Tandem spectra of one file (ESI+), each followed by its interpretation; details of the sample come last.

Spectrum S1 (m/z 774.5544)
# DOMINANT
89.0596 [C4H9O2+] / 255.2316 [C16H31O2+]
# INTERMEDIATE
133.0858 [C6H13O3+] / 256.2349
# MINOR
177.1120 [C8H17O4+]
ID: Likely CCCCCCCCCCCCCC(=O)OCCOCCOCCOCCOCCOCCOCCOCCOCCOCCOCCOCCO or a close isomer (C38H76O14, [M+NH4]+). tR 7.6 min.
Chance of each structure for C38H76O14 [M+NH4]+: CCCCCCCCCCCCCC(=O)OCCOCCOCCOCCOCCOCCOCCOCCOCCOCCOCCOCCO: 0.71 | not listed: 0.29

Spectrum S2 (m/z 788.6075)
# DOMINANT
57.0701 [C4H9+] / 71.0855 [C5H11+] / 89.0596 [C4H9O2+] / 133.0858 [C6H13O3+] / 177.1119 [C8H17O4+]
# INTERMEDIATE
73.0647 [C4H9O+] / 85.1011 [C6H13+] / 87.0440 [C4H7O2+] / 97.1011 [C7H13+] / 117.0908 [C6H13O2+] / 130.0861 / 313.3095 [C20H41O2+]
# MINOR
83.0854 [C6H11+] / 788.6127 [precursor]
ID: [M+NH4]+ of C40H82O13; a weak lead is CCCCCCCCCCCCCCCCOCCOCCOCCOCCOCCOCCOCCOCCOCCOCCOCCOCCO or something close to it. Class: Organooxygen compounds. tR 8.6 min.
Chance of each structure for C40H82O13 [M+NH4]+: CCCCCCCCCCCCCCCCOCCOCCOCCOCCOCCOCCOCCOCCOCCOCCOCCOCCO: 0.38 | CCCCCCCCC(CCCCCC)COCCOCCOCCOCCOCCOCCOCCOCCOCCOCCOCCOCCO: 0.05 | CCCCCCCCCCCCC(CC)COCCOCCOCCOCCOCCOCCOCCOCCOCCOCCOCCOCCO: 0.04 | not listed: 0.53

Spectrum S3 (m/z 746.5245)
# DOMINANT
89.0596 [C4H9O2+] / 227.2002 [C14H27O2+]
# INTERMEDIATE
133.0858 [C6H13O3+] / 228.2036
# MINOR
177.1120 [C8H17O4+] / 649.4487
ID: Likely CCCCCCCCCCCC(=O)OCCOCCOCCOCCOCCOCCOCCOCCOCCOCCOCCOCCO or a close isomer (C36H72O14, [M+NH4]+). Class: Fatty Acyls. tR 6.9 min.
Chance of each structure for C36H72O14 [M+NH4]+: CCCCCCCCCCCC(=O)OCCOCCOCCOCCOCCOCCOCCOCCOCCOCCOCCOCCO: 0.70 | not listed: 0.30

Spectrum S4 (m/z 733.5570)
# DOMINANT
59.0494 [C3H7O+] / 733.5590 [precursor]
# INTERMEDIATE
57.0701 [C4H9+] / 71.0855 [C5H11+] / 81.0699 [C6H9+] / 85.1009 [C6H13+] / 95.0856 [C7H11+] / 117.0911 [C6H13O2+] / 183.0626 [C7H12NaO4+] / 477.3176 [C26H46NaO6+] / 551.5013
# MINOR
57.0338 [C3H5O+] / 69.0699 [C5H9+] / 73.0648 [C4H9O+] / 83.0855 [C6H11+] / 89.0596 / 109.1012 [C8H13+] / 169.0466 [C6H10NaO4+]
ID: Ion formula probably C42H78NaO8+. tR 9.8 min.

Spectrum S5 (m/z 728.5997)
# DOMINANT
57.0702 [C4H9+] / 59.0494 [C3H7O+] / 69.0699 [C5H9+] / 71.0855 [C5H11+] / 81.0699 [C6H9+] / 83.0855 [C6H11+] / 85.1011 [C6H13+] / 95.0855 [C7H11+] / 109.1012 [C8H13+] / 143.0701 [C7H11O3+] / 199.0963 [C10H15O4+] / 455.3361 [C26H47O6+] / 551.5032 [C35H67O4+] / 565.5178 [C36H69O4+]
# INTERMEDIATE
161.0807 [C7H13O4+] / 185.0810 [C9H13O4+] / 456.3366 / 552.5092
ID: Ion formula probably C42H82NO8+. tR 9.8 min.

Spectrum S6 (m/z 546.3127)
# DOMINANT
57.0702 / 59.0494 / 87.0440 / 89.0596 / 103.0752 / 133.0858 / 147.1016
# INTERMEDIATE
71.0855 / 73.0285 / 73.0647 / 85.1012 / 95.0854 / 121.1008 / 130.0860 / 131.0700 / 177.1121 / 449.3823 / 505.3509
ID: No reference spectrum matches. No formula scored well. Fragments with one fitting formula: 147.1016 C7H15O3+, 133.0858 C6H13O3+, 131.0700 C6H11O3+, 130.0860 C6H12NO2+, 121.1008 C9H13+, 103.0752 C5H11O2+, 95.0854 C7H11+, 89.0596 C4H9O2+, 87.0440 C4H7O2+, 85.1012 C6H13+, 73.0647 C4H9O+, 73.0285 C3H5O2+, 71.0855 C5H11+, 59.0494 C3H7O+, 57.0702 C4H9+. tR 9.0 min.

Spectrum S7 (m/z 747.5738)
# DOMINANT
747.5746 [precursor]
# INTERMEDIATE
57.0701 [C4H9+] / 59.0494 [C3H7O+] / 71.0856 [C5H11+] / 95.0855 [C7H11+] / 197.0787 [C8H14NaO4+] / 491.3340 [C27H48NaO6+]
# MINOR
57.0337 [C3H5O+] / 73.0647 [C4H9O+] / 81.0700 [C6H9+] / 85.1012 [C6H13+] / 89.0596 / 97.1013 [C7H13+] / 109.1012 [C8H13+] / 175.0962 [C8H15O4+] / 211.0942 [C9H16NaO4+] / 551.5035 [C35H67O4+] / 573.4857
ID: Ion formula probably C43H80NaO8+. tR 9.9 min.

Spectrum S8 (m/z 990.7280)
# DOMINANT
87.0440 [C4H7O2+] / 89.0596 [C4H9O2+] / 133.0857 [C6H13O3+] / 177.1118 [C8H17O4+]
# INTERMEDIATE
69.0699 [C5H9+] / 71.0855 [C5H11+] / 73.0647 [C4H9O+] / 81.0698 [C6H9+] / 83.0854 [C6H11+] / 85.1011 [C6H13+] / 95.0854 [C7H11+] / 97.1011 [C7H13+] / 109.1010 [C8H13+] / 111.1166 [C8H15+] / 117.0908 [C6H13O2+] / 130.0861 [C6H12NO2+] / 221.1382 [C10H21O5+] / 990.7399 [precursor]
ID: Ion formula probably C50H104NO17+. This ion alone may not settle the call. tR 8.6 min.

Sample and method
Source given for the study: built environment
Acquired on: Q Exactive
Study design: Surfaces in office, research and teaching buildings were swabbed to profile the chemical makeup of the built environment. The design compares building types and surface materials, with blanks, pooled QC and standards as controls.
Sample: material: cloth surface swab; surface location: couch_Rarmrest; method: C18 positive ESI Q Exactive Plus; setting: office building; extract: 50% ethanol
Title: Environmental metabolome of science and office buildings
